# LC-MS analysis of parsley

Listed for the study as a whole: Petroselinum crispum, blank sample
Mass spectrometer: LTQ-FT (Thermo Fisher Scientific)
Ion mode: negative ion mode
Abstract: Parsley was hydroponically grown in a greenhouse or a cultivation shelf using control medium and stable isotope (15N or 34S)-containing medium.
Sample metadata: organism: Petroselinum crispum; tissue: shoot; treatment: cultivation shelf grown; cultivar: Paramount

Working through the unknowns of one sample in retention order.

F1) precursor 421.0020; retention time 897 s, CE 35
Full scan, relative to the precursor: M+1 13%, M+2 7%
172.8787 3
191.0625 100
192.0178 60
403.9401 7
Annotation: Likely inorganic or metal-containing ion. This scan alone may not settle the call.

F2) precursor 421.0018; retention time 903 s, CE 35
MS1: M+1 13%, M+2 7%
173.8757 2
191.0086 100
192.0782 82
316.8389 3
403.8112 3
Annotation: Likely inorganic or metal-containing ion. This scan alone may not settle the call.

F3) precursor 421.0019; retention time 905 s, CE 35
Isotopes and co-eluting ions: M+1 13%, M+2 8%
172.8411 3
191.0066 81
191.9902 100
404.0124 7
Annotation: Likely inorganic or metal-containing ion. This scan alone may not settle the call.

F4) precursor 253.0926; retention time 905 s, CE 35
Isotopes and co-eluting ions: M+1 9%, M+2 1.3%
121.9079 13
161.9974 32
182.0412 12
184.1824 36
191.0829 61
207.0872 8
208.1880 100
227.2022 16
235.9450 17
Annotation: Best ion formula, uncertain: C9H17O8-. This scan alone may not settle the call. Some main peaks are unassigned, so the spectrum may be mixed.

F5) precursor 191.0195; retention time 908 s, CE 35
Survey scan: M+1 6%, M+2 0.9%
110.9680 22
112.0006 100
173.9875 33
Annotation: Best ion formula, uncertain: C6H7O7-.
Ranked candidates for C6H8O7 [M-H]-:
  12% Citric acid, O=C(O)CC(O)(CC(=O)O)C(=O)O
  88% other

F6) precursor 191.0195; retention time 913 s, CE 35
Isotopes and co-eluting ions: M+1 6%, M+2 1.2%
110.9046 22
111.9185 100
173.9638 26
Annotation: Best ion formula, uncertain: C6H7O7-. Some main peaks are unassigned, so the spectrum may be mixed.

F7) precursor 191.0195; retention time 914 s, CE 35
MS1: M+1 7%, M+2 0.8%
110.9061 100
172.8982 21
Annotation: Best ion formula, uncertain: C6H7O7-. This scan alone may not settle the call. Some main peaks are unassigned, so the spectrum may be mixed.

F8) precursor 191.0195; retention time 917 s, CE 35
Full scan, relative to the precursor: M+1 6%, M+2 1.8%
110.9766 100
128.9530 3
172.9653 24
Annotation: Best ion formula, uncertain: C6H7O7-. This scan alone may not settle the call. Some main peaks are unassigned, so the spectrum may be mixed.

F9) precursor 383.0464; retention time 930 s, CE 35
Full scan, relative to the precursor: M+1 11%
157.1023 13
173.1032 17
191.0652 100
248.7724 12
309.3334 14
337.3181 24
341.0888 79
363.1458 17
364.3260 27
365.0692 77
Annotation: Best ion formula, uncertain: C12H15O14-. This ion alone may not settle the call. Some main peaks are unassigned, so the spectrum may be mixed.

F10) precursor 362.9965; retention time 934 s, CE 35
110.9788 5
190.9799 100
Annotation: Likely inorganic or metal-containing ion.

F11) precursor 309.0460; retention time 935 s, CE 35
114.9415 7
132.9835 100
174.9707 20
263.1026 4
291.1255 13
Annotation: Likely inorganic or metal-containing ion.

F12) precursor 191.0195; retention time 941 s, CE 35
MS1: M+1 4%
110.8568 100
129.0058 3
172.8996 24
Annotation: The ion is C6H7O7-. This scan alone may not settle the call. Some main peaks are unassigned, so the spectrum may be mixed.

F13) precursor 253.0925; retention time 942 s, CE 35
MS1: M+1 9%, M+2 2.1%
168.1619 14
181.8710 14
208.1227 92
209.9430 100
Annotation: The ion is C9H17O8-. This scan alone may not settle the call. Some main peaks are unassigned, so the spectrum may be mixed.

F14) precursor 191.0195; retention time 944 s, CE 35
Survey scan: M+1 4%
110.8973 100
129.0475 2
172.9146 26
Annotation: The ion is C6H7O7-. This scan alone may not settle the call. Some main peaks are unassigned, so the spectrum may be mixed.

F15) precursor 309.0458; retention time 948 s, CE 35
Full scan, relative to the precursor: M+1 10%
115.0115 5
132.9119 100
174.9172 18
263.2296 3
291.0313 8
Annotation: Likely inorganic or metal-containing ion.

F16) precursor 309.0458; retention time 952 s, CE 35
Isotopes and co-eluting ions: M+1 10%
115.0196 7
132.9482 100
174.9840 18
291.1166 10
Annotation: Likely inorganic or metal-containing ion.

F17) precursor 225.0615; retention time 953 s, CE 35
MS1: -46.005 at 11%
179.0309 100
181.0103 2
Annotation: Best ion formula, uncertain: C7H13O8-. This ion alone may not settle the call. Some main peaks are unassigned, so the spectrum may be mixed.

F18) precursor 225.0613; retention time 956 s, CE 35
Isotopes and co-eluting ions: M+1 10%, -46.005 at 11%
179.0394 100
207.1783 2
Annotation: Best ion formula, uncertain: C7H13O8-. This ion alone may not settle the call. Some main peaks are unassigned, so the spectrum may be mixed.

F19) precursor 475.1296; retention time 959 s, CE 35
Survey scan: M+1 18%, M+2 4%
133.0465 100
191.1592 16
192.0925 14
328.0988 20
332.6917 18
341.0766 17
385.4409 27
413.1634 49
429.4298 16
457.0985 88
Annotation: Ranked ion formulas (unconfirmed): C27H24FN2OS2-, score 0.22.

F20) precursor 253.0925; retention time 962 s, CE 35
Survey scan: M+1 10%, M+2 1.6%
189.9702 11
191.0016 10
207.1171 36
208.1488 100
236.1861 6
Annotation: Best ion formula, uncertain: C9H17O8-. This scan alone may not settle the call. Some main peaks are unassigned, so the spectrum may be mixed.

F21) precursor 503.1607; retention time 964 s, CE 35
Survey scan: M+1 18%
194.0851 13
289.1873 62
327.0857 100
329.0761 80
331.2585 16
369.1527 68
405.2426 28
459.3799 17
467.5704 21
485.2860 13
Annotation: Ranked ion formulas (unconfirmed): C23H27N4O7S-, score 0.12.

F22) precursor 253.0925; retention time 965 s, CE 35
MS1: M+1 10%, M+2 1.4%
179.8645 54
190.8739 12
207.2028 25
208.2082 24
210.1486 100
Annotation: Best ion formula, uncertain: C9H17O8-. This scan alone may not settle the call. Some main peaks are unassigned, so the spectrum may be mixed.

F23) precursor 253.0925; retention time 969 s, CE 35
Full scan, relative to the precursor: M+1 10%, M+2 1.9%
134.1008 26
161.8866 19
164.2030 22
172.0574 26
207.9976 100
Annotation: Best ion formula, uncertain: C9H17O8-. This scan alone may not settle the call. Some main peaks are unassigned, so the spectrum may be mixed.

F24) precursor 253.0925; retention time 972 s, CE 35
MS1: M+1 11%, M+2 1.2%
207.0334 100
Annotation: Best ion formula, uncertain: C9H17O8-. This scan alone may not settle the call. Some main peaks are unassigned, so the spectrum may be mixed.

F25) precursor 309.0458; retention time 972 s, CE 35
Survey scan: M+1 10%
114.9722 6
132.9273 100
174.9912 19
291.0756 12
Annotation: Likely inorganic or metal-containing ion. This scan alone may not settle the call.

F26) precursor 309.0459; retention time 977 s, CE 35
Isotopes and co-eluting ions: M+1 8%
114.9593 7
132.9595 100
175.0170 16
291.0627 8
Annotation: Likely inorganic or metal-containing ion. This scan alone may not settle the call.

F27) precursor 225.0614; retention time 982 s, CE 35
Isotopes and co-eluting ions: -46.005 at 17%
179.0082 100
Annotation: Best ion formula, uncertain: C7H13O8-. This scan alone may not settle the call. Some main peaks are unassigned, so the spectrum may be mixed.

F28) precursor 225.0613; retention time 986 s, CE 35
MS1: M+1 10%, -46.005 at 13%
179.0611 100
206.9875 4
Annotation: Best ion formula, uncertain: C7H13O8-. Some main peaks are unassigned, so the spectrum may be mixed.

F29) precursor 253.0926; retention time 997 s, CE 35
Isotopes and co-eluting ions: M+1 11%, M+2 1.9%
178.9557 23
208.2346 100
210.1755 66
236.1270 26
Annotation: Best ion formula, uncertain: C9H17O8-. This scan alone may not settle the call. Some main peaks are unassigned, so the spectrum may be mixed.

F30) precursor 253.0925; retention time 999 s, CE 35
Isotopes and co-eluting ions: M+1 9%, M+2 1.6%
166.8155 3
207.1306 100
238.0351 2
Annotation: Best ion formula, uncertain: C9H17O8-. This scan alone may not settle the call. Some main peaks are unassigned, so the spectrum may be mixed.

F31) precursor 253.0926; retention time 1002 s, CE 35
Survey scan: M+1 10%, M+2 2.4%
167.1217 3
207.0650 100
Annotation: Best ion formula, uncertain: C9H17O8-. This scan alone may not settle the call. Some main peaks are unassigned, so the spectrum may be mixed.

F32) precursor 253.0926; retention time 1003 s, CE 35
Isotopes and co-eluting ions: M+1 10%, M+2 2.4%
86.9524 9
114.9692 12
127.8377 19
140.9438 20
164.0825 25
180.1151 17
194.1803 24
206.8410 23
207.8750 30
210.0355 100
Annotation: Best ion formula, uncertain: C9H17O8-. Some main peaks are unassigned, so the spectrum may be mixed.

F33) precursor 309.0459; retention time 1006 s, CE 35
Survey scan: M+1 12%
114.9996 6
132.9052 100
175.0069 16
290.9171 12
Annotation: Likely inorganic or metal-containing ion. This scan alone may not settle the call.

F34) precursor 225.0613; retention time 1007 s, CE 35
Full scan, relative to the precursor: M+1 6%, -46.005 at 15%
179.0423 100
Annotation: Best ion formula, uncertain: C7H13O8-. This ion alone may not settle the call. Some main peaks are unassigned, so the spectrum may be mixed.
